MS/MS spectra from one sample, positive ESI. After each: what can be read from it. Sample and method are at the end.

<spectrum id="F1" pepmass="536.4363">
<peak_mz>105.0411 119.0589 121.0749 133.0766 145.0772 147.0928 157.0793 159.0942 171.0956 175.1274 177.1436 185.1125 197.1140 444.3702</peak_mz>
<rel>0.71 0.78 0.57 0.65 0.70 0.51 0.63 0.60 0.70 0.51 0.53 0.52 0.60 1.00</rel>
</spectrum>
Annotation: Small ions: 133.0766 C8H9N2+. Elutes at 7.1 min.

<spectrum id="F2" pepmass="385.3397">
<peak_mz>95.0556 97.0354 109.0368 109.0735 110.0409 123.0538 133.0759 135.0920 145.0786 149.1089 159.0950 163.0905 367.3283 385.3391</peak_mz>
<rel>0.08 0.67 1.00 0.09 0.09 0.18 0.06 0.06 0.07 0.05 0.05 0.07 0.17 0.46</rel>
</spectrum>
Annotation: Neutral losses: H2O to 367.3283. Small ions: 135.0920 C8H11N2+, 133.0759 C8H9N2+. Elutes at 7.0 min.

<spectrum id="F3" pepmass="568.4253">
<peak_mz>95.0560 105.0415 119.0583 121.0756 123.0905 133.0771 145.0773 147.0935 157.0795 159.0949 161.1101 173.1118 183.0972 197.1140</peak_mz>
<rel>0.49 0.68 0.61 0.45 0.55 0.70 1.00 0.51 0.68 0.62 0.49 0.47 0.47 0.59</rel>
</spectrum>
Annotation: Small ions: 121.0756 C7H9N2+. Elutes at 7.3 min.

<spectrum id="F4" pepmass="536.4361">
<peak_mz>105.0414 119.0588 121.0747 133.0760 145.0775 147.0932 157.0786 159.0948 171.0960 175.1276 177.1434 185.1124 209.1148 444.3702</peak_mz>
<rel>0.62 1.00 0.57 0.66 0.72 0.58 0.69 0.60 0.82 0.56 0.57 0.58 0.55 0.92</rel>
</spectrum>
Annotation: Small ions: 133.0760 C8H9N2+. Elutes at 7.0 min.

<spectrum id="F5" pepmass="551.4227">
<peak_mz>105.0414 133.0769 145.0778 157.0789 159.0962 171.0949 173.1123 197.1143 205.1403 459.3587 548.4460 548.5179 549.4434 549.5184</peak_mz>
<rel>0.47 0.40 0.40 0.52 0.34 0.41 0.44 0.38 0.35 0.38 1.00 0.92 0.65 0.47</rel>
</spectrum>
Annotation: Not annotated. Elutes at 7.4 min.

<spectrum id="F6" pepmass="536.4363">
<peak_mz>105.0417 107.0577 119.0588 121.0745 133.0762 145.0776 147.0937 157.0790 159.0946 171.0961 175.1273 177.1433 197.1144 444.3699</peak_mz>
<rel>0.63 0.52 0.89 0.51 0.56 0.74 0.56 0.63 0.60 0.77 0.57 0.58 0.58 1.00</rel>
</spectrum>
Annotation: Small ions: 133.0762 C8H9N2+. Elutes at 7.1 min.

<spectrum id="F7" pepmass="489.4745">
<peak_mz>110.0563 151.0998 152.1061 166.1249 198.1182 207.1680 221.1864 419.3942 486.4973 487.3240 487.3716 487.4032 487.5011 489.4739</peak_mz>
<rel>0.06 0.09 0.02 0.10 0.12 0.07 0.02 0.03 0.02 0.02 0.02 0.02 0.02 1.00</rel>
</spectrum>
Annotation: Unknown. Elutes at 7.2 min.

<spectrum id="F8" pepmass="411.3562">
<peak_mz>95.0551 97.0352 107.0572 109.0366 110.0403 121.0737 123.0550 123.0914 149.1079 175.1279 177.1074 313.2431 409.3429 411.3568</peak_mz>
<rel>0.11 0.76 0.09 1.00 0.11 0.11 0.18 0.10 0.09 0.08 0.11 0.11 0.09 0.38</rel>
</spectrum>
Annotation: Small ions: 149.1079 C9H13N2+, 123.0914 C7H11N2+, 123.0550 C6H7N2O+. Elutes at 7.1 min.

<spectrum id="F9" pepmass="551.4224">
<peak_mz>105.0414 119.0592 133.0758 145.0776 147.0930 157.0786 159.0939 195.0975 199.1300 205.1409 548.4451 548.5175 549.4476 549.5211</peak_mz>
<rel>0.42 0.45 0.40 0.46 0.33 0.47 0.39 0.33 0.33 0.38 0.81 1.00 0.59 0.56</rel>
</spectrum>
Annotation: Small ions: 133.0758 C8H9N2+. Elutes at 7.4 min.

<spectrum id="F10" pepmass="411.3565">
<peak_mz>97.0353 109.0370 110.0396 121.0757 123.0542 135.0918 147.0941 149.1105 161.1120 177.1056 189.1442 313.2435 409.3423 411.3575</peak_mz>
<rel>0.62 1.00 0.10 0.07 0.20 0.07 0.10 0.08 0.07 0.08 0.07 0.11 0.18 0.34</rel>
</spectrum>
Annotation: Small ions: 135.0918 C8H11N2+, 121.0757 C7H9N2+. Elutes at 7.1 min.

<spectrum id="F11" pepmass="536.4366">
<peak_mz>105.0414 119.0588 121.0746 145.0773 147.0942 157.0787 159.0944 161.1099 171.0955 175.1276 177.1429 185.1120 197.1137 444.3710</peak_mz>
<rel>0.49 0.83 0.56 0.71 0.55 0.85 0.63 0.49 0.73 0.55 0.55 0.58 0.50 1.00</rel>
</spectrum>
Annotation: Unassigned. Elutes at 7.0 min.

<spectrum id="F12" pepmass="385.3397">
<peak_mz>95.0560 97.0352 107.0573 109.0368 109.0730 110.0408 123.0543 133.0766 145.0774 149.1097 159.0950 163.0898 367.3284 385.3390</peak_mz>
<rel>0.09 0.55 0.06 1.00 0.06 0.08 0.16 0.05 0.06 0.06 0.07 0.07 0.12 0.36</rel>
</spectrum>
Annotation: Neutral losses: H2O to 367.3284. Small ions: 133.0766 C8H9N2+. Elutes at 7.0 min.

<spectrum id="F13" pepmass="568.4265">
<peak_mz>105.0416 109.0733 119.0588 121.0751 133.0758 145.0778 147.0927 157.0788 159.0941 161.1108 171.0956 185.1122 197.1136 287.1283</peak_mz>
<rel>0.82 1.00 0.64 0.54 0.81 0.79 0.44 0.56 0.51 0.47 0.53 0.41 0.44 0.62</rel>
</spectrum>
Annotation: Small ions: 133.0758 C8H9N2+. Elutes at 7.2 min.

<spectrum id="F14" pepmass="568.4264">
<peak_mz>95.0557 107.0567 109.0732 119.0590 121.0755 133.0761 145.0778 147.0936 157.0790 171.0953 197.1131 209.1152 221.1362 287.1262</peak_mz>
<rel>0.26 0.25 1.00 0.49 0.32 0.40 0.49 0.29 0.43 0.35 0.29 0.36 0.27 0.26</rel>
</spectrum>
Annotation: Small ions: 133.0761 C8H9N2+, 121.0755 C7H9N2+. Elutes at 7.1 min.

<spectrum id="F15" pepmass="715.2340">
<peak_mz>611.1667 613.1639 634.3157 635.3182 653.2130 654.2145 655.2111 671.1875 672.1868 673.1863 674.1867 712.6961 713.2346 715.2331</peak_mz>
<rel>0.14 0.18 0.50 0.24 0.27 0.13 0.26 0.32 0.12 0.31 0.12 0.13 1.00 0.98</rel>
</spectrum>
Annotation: Neutral losses: C3H6 to 673.1863, C2H4O2 to 655.2111. Elutes at 7.0 min.

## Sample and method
Organism: Moorena bouillonii
Instrument: impact HD
Extract: dichloromethane-methanol (2:1)
Setting: Guam
Shrimp association: shrimp
Latitude and longitude as deposited: 13.44 N, 144.63 E
Material: cyanobacterial biomass
Project: Moorena bouillonii extracts
Keywords: Cyanobacterium, Moorena bouillonii
Accession: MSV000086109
